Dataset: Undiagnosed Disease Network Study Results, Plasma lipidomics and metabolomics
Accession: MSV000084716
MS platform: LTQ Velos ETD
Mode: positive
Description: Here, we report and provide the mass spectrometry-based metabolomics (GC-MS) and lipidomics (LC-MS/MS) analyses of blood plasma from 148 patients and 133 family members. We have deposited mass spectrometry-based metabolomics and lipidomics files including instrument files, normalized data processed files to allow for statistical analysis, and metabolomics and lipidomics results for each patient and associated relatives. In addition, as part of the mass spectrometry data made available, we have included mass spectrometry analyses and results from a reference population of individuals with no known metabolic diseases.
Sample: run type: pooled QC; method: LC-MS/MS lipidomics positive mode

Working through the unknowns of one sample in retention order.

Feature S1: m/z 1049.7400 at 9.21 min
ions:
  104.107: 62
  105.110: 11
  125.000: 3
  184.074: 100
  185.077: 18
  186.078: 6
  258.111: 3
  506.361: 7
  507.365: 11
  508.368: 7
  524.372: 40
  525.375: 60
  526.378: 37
Composition C52H109N2O14P2+; not identified further. The selected precursor is its M+2 isotope peak.

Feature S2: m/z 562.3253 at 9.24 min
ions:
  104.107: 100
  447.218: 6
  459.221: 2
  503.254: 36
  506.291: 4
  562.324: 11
Tentatively the lipid LPC 18:0 (C26H54NO7P, [M+K]+).
Annotated peaks: 104.107 = C5H14NO+; 503.254 = C23H45KO7P+; 562.324 = precursor

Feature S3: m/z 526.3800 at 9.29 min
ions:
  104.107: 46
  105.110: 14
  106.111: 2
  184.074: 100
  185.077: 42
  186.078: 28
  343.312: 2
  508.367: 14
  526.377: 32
Best ion formula, uncertain: C26H55NO7P+. The selected precursor is its M+2 isotope peak.

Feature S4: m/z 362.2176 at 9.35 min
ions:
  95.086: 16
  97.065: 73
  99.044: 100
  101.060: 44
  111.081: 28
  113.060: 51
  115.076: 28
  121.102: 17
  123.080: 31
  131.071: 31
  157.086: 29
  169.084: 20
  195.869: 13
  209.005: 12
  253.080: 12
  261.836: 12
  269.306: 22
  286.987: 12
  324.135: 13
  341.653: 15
Likely formula C17H28O7 ([M+NH4]+, ion C17H32NO7+).
Annotated peaks: 95.086 = C7H11+; 97.065 = C6H9O+; 99.044 = C5H7O2+; 101.060 = C5H9O2+; 111.081 = C7H11O+; 113.060 = C6H9O2+; 115.076 = C6H11O2+; 121.102 = C9H13+; 123.080 = C8H11O+; 131.071 = C6H11O3+; 157.086 = C8H13O3+

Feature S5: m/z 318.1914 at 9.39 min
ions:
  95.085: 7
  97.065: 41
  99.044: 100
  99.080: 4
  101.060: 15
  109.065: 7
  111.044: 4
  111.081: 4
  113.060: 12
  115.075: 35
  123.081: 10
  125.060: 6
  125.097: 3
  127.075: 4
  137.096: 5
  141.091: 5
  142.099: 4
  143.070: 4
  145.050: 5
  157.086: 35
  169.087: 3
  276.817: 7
Likely formula C15H24O6 ([M+NH4]+, ion C15H28NO6+).
Annotated peaks: 95.085 = C7H11+; 97.065 = C6H9O+; 99.044 = C5H7O2+; 99.080 = C6H11O+; 101.060 = C5H9O2+; 109.065 = C7H9O+; 111.081 = C7H11O+; 113.060 = C6H9O2+; 115.075 = C6H11O2+; 123.081 = C8H11O+; 125.060 = C7H9O2+; 137.096 = C9H13O+; 141.091 = C8H13O2+; 145.050 = C6H9O4+; 157.086 = C8H13O3+
Chance of each structure for C15H24O6 [M+NH4]+: CC=COC1C(C2COC(C)(C)O2)OC2OC(C)(C)OC21, p=0.11; none of these, p=0.89

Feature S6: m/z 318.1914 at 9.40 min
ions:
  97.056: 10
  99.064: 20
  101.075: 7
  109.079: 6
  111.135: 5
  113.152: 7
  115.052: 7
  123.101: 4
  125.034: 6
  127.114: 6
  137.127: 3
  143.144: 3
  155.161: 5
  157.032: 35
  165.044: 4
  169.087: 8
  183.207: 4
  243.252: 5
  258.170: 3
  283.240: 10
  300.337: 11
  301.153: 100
Best ion formula, uncertain: C15H28NO6+. This scan alone may not settle the call.

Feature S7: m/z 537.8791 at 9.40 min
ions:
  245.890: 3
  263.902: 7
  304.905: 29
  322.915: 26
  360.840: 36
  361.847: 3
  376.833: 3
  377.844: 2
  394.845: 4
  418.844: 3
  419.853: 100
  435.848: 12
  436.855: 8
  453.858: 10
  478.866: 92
Likely inorganic or metal-containing ion.

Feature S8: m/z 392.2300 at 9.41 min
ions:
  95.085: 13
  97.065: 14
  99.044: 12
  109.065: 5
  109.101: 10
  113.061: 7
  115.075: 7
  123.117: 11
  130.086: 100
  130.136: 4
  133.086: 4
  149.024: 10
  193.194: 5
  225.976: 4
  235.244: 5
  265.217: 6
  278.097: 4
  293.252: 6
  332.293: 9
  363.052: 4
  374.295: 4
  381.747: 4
Best ion formula, uncertain: C18H34NO8+. This scan alone may not settle the call.
Annotated peaks: 95.085 = C7H11+; 97.065 = C6H9O+; 99.044 = C5H7O2+; 109.065 = C7H9O+; 109.101 = C8H13+; 113.061 = C6H9O2+; 115.075 = C6H11O2+; 123.117 = C9H15+; 130.086 = C6H12NO2+; 133.086 = C6H13O3+; 149.024 = C8H5O3+; 193.194 = C14H25+; 265.217 = C17H29O2+

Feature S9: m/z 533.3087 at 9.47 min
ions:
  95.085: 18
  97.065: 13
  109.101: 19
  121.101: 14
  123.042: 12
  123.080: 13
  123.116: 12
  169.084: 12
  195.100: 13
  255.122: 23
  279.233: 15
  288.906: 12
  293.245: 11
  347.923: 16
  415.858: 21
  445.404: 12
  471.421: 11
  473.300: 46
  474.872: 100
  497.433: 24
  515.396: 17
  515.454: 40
Best ion formula, uncertain: C28H46NaO8+. This scan alone may not settle the call.

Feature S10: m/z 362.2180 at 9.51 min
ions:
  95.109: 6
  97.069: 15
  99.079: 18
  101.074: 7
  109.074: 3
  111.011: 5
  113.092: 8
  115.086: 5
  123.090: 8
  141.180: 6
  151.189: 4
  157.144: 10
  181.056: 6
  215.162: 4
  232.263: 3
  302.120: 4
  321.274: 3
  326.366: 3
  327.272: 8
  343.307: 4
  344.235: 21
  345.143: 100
Best ion formula, uncertain: C17H32NO7+. This scan alone may not settle the call.

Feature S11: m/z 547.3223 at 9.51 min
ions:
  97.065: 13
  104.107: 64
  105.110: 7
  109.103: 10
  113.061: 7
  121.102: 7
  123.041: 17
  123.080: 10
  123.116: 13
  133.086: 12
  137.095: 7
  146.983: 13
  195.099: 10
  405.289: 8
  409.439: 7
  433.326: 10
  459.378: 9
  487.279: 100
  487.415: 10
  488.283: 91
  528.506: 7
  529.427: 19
Small ions: 133.086 C6H13O3+, 123.116 C9H15+, 121.102 C9H13+, 104.107 C5H14NO+, 97.065 C6H9O+. Possible markers: 104.107 (choline).

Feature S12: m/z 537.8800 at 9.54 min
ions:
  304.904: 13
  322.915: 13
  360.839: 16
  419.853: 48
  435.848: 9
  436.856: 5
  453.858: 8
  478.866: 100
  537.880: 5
Likely inorganic or metal-containing ion.

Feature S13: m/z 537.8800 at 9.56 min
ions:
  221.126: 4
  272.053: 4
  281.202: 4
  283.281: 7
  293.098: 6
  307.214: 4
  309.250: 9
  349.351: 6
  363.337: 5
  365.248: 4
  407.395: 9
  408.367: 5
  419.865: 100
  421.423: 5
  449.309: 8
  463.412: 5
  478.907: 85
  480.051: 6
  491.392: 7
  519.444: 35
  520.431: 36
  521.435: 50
Likely inorganic or metal-containing ion. This scan alone may not settle the call.

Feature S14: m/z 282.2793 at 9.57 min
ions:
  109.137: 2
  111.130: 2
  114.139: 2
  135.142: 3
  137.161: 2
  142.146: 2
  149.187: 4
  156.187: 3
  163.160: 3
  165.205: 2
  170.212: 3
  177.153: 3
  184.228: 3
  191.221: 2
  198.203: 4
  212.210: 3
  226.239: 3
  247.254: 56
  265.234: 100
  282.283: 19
Best ion formula, uncertain: C18H36NO+. Much of the strong signal is not assigned to this ion.

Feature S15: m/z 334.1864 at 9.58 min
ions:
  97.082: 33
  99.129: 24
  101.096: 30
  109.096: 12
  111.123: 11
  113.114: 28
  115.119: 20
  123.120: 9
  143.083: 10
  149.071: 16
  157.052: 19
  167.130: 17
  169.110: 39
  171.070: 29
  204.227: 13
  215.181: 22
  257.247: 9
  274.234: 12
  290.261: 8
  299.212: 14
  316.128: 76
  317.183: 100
Best ion formula, uncertain: C15H28NO7+. This scan alone may not settle the call.

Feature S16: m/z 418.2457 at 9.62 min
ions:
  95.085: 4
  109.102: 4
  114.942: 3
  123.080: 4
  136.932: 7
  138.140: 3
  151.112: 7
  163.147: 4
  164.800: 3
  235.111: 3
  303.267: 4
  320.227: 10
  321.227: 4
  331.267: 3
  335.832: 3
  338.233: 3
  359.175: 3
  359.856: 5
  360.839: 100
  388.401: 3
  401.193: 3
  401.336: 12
Best ion formula, uncertain: C20H36NO8+. This scan alone may not settle the call. Much of the strong signal is not assigned to this ion.

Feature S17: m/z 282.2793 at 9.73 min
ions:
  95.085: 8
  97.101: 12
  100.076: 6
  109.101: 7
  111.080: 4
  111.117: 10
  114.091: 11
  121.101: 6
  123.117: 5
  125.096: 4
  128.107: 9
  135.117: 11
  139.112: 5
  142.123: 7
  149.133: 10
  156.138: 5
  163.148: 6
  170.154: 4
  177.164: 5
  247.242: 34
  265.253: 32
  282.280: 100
Tentatively the lipid FA 18:1 amide (C18H35NO, [M+H]+).
Annotated peaks: 95.085 = C7H11+; 97.101 = C7H13+; 100.076 = C5H10NO+; 109.101 = C8H13+; 111.080 = C7H11O+; 111.117 = C8H15+; 114.091 = C6H12NO+; 121.101 = C9H13+; 123.117 = C9H15+; 125.096 = C8H13O+; 128.107 = C7H14NO+; 135.117 = C10H15+; 139.112 = C9H15O+; 142.123 = C8H16NO+; 149.133 = C11H17+; 156.138 = C9H18NO+; 170.154 = C10H20NO+; 247.242 = C18H31+; 265.253 = C18H33O+; 282.280 = precursor

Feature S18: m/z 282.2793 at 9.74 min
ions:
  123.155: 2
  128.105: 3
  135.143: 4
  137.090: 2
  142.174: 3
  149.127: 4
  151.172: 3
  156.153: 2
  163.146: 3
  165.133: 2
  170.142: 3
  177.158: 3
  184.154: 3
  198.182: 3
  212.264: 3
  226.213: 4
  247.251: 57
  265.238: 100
Best ion formula, uncertain: C18H36NO+. This scan alone may not settle the call.

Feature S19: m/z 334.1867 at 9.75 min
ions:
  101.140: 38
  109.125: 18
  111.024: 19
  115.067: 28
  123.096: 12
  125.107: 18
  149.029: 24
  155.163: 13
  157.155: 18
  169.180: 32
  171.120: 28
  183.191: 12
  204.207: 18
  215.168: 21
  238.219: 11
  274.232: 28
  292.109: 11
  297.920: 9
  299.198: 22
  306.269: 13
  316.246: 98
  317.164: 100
Best ion formula, uncertain: C15H28NO7+. This scan alone may not settle the call.

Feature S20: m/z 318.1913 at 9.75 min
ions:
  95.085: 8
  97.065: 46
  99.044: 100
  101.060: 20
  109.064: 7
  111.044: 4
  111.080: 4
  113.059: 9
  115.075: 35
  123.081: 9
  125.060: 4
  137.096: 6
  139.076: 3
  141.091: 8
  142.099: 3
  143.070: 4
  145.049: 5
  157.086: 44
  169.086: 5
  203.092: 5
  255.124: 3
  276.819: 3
Likely formula C15H24O6 ([M+NH4]+, ion C15H28NO6+).
Annotated peaks: 95.085 = C7H11+; 97.065 = C6H9O+; 99.044 = C5H7O2+; 101.060 = C5H9O2+; 109.064 = C7H9O+; 111.044 = C6H7O2+; 113.059 = C6H9O2+; 115.075 = C6H11O2+; 123.081 = C8H11O+; 125.060 = C7H9O2+; 137.096 = C9H13O+; 141.091 = C8H13O2+; 143.070 = C7H11O3+; 145.049 = C6H9O4+; 157.086 = C8H13O3+; 169.086 = C9H13O3+; 203.092 = C9H15O5+
Chance of each structure for C15H24O6 [M+NH4]+: CC=COC1C(C2COC(C)(C)O2)OC2OC(C)(C)OC21, p=0.11; none of these, p=0.89

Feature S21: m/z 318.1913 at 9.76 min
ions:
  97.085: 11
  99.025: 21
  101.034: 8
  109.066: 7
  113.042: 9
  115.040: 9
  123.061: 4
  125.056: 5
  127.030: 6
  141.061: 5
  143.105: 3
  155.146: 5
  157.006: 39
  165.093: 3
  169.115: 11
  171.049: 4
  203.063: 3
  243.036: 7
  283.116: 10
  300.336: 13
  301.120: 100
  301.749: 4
Composition C15H28NO6+; not identified further. This scan alone may not settle the call. Much of the strong signal is not assigned to this ion.

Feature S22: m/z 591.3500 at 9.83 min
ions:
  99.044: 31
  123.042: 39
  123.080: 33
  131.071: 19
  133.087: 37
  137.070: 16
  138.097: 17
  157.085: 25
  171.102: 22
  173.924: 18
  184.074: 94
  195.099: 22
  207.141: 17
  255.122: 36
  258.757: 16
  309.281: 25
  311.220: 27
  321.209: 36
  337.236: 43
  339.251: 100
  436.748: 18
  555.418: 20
Small ions: 171.102 C9H15O3+, 133.087 C6H13O3+, 131.071 C6H11O3+, 99.044 C5H7O2+. Possible markers: 133.087 (polyethylene glycol unit).
